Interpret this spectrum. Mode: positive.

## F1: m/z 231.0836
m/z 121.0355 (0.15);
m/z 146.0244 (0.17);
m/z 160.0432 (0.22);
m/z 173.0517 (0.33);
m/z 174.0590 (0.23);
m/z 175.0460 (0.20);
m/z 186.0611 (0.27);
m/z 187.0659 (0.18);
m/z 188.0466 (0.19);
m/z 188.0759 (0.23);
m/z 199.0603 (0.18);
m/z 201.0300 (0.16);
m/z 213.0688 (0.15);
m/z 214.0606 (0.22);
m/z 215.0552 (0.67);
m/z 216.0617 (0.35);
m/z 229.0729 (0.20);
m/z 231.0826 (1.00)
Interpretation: Neutral losses: HNCO to 188.0759, CH3NO to 186.0611. Elutes at 190 s.

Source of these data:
Species: Paenibacillus peoriae
Mass spectrometer: impact HD
Sample: time: day 2; material: ground coffee culture extract; extract: 50% methanol in water
Title: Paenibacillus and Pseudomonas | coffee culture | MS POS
